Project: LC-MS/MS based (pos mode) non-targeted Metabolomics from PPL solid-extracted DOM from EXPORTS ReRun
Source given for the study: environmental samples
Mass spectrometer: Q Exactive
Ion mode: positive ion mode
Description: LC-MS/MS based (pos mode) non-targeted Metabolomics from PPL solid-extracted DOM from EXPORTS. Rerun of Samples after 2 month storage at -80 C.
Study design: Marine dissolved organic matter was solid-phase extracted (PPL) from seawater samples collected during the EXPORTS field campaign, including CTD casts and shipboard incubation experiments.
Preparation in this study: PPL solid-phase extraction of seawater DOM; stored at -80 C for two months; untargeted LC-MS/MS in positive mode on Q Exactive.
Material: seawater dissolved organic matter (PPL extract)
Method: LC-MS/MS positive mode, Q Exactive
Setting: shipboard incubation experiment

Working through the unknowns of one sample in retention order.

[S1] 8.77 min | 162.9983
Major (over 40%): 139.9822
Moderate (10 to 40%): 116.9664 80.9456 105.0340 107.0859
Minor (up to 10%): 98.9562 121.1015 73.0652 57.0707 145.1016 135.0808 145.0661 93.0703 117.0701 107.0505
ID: Likely inorganic or metal-containing ion. This scan alone may not settle the call. Confidence 0.78.

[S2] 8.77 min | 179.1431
Major (over 40%): 179.1431 [C12H19O+ precursor]
Moderate (10 to 40%): 109.0651 [C7H9O+ loss of C5H10] 95.0861 [C7H11+ loss of C5H8O]
Minor (up to 10%): 81.0705 [C6H9+ loss of C6H10O] 123.0807 [C8H11O+ loss of C4H8] 69.0706 [C5H9+] 155.9746 119.0858 [C9H11+ loss of C3H8O] 155.9337 105.0702 [C8H9+ loss of C4H10O] 161.1325 [C12H17+ loss of H2O] 137.9226 135.1170 [C10H15+ loss of C2H4O] 83.0496 [C5H7O+ loss of C7H12] 121.1013 [C9H13+ loss of C3H6O] 109.1017 [C8H13+ loss of C4H6O] 133.1013 [C10H13+ loss of C2H6O] 67.0548 [C5H7+] 107.0858 [C8H11+ loss of C4H8O] 137.0962 [C9H13O+ loss of C3H6] 93.0704 [C7H9+ loss of C5H10O] 164.0830 140.9515 83.0861 [C6H11+ loss of C6H8O] 55.0549 [C4H7+] 69.0342 [C4H5O+] 102.9486 96.8965 79.0547 [C6H7+] 146.9618 128.9510
ID: C12H19O+; most likely C12H18O as [M+H]+. No structure assigned. Confidence 0.84.

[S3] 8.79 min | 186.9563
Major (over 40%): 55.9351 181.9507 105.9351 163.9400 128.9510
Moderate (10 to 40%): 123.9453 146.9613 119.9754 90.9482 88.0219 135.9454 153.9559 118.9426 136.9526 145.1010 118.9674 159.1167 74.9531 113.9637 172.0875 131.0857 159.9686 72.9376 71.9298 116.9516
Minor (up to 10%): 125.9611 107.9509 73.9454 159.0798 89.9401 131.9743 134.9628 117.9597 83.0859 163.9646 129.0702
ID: Likely inorganic or metal-containing ion. Confidence 0.80.

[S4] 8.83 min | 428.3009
Major (over 40%): 74.0970 [C4H12N+]
Moderate (10 to 40%): 217.8089 100.0762 [C5H10NO+]
Minor (up to 10%): 57.0705 [C4H9+] 303.3252 136.1057 113.0428
ID: Best ion formula, uncertain: C23H42NO6+. This scan alone may not settle the call. Confidence 0.90.

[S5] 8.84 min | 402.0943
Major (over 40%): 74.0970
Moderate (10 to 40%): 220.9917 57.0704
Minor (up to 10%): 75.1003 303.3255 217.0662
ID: Fragments with one fitting formula: 74.0970 C4H12N+, 57.0704 C4H9+. Tentative formulas, best first: C13H21N3NaO8S+ 0.19.

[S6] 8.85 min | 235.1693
Major (over 40%): 235.1693 [C15H23O2+ precursor] 121.1014 [C9H13+] 179.1430 [C12H19O+ loss of C3H4O]
Moderate (10 to 40%): 57.0706 [C4H9+] 57.0342 [C3H5O+] 189.1632 119.0855 [C9H11+] 133.1011 [C10H13+] 219.8367 217.1585 [C15H21O+ loss of H2O] 95.0859 [C7H11+] 175.1116 [C12H15O+ loss of C3H8O] 179.1063 [C11H15O2+ loss of C4H8] 135.1169 [C10H15+]
Minor (up to 10%): 93.0701 [C7H9+] 149.0962 [C10H13O+ loss of C5H10O] 147.1167 [C11H15+ loss of C4H8O2] 109.1014 [C8H13+] 161.1324 [C12H17+ loss of C3H6O2] 163.1119 [C11H15O+ loss of C4H8O] 149.1333 [C11H17+ loss of C4H6O2] 107.0858 [C8H11+] 217.1218 83.0860 [C6H11+] 81.0702 [C6H9+] 165.0910 [C10H13O2+ loss of C5H10] 192.0923 67.0548 [C5H7+] 123.0804 [C8H11O+] 193.1224 [C12H17O2+ loss of C3H6] 175.0755 69.0703 [C5H9+] 189.1268 211.9383 131.0859 [C10H11+] 105.0701 [C8H9+]
ID: C15H23O2+; most likely C15H22O2 as [M+H]+. No structure assigned. Confidence 0.87.

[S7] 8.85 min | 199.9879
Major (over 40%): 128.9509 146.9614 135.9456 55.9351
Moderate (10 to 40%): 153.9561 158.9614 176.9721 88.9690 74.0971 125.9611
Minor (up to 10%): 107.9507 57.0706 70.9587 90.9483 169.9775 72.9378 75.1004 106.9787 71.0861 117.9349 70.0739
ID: Likely inorganic or metal-containing ion. Confidence 0.80.

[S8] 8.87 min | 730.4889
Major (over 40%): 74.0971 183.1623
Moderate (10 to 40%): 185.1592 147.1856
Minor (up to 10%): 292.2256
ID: Fragments with one fitting formula: 74.0971 C4H12N+. Tentative formulas, best first: C42H68NO9+ 0.69. The first would be C42H67NO9 as [M+H]+.

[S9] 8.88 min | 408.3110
Major (over 40%): 74.0971 [C4H12N+]
Moderate (10 to 40%): 218.0033 57.0705 [C4H9+]
Minor (up to 10%): 303.3264 203.8735
ID: Best ion formula, uncertain: C24H42NO4+. Confidence 0.68.

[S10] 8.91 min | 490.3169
Major (over 40%): 74.0971 [C4H12N+]
Moderate (10 to 40%): 57.0706 [C4H9+] 219.1300
Minor (up to 10%): 219.1047 59.0499 [C3H7O+] 176.1891 174.7957
ID: Best ion formula, uncertain: C28H44NO6+. This scan alone may not settle the call. Confidence 0.76.

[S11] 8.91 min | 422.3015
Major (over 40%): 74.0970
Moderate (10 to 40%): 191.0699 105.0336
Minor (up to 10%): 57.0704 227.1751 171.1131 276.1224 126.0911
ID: Tentative formulas, best first: C23H40N3O4+ 0.84. The first would be C23H39N3O4 as [M+H]+. If C23H40N3O4+: main product ions: 227.1751 C12H23N2O2+, 191.0699 C11H11O3+, 171.1131 C8H15N2O2+, 126.0911 C7H12NO+, 105.0336 C7H5O+, 74.0970 C4H12N+, 57.0704 C4H9+.

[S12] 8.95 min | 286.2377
Major (over 40%): 268.2269 [C16H30NO2+ loss of H2O]
Moderate (10 to 40%): 95.0858 [C7H11+] 58.0658 [C3H8N+] 81.0706 [C6H9+] 57.0706 [C4H9+] 222.2213 [C15H28N+ loss of CH2O2 + H2O] 109.1014 [C8H13+] 83.0860 [C6H11+] 69.0705 [C5H9+] 135.1173 [C10H15+] 67.0546 [C5H7+] 123.1169 [C9H15+] 121.1011 [C9H13+] 166.1581 152.1432 [C10H18N+] 205.1946 [C15H25+ loss of CH7NO3] 240.2316 107.0860 [C8H11+] 97.1015 [C7H13+] 85.1016 [C6H13+] 149.1322 [C11H17+] 55.0549 [C4H7+] 220.8836
Minor (up to 10%): 138.1280 [C9H16N+] 71.0860 [C5H11+] 232.2051 223.2066 [C15H27O+ loss of CH5NO2] 79.0547 [C6H7+] 125.0971 [C8H13O+] 201.0555 97.0653 [C6H9O+] 163.1487 124.1111 207.8302 247.0295
ID: [M+H]+ of C16H31NO3; a weak lead is Gly-C14:0, CCCCCCCCCCCCCC(=O)NCC(=O)O or something close to it. Confidence 0.52.

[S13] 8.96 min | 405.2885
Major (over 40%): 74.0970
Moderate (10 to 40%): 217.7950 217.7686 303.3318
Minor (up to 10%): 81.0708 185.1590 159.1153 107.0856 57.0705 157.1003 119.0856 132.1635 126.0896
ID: Fragments with one fitting formula: 119.0856 C9H11+, 107.0856 C8H11+, 74.0970 C4H12N+.

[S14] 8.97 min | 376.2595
Major (over 40%): 376.2596 [C21H34N3O3+ precursor]
Moderate (10 to 40%): 57.0706 [C4H9+ from *C(C)(C)C] 302.1864 [C17H24N3O2+ loss of C4H10O] 209.1285 [C11H17N2O2+] 292.2011 74.0971 [C4H12N+]
Minor (up to 10%): 293.1857 [C16H25N2O3+ loss of C5H9N] 275.1748 218.1289 [C12H16N3O+] 223.2227 219.1133 [C12H15N2O2+] 210.1128 [C11H16NO3+] 125.0708 [C6H9N2O+] 358.2513 94.0619 208.1448 [C11H18N3O+] 343.2247 223.2015
ID: Likely CC(C)(C)C(=O)Nc1cc(NC(=O)C(C)(C)C)cc(NC(=O)C(C)(C)C)c1 (C21H33N3O3, [M+H]+). Class: Benzene and substituted derivatives. Confidence 0.74.
Chance of each structure for C21H33N3O3 [M+H]+: CC(C)(C)C(=O)Nc1cc(NC(=O)C(C)(C)C)cc(NC(=O)C(C)(C)C)c1 (0.74) | none of these (0.26)

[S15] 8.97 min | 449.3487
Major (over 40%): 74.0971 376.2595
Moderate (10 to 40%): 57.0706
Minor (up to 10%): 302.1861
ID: Tentative formulas, best first: C25H45N4O3+ 0.68. The first would be C25H44N4O3 as [M+H]+. If C25H45N4O3+: fragments: 376.2595 C21H34N3O3+, 74.0971 C4H12N+, 57.0706 C4H9+.
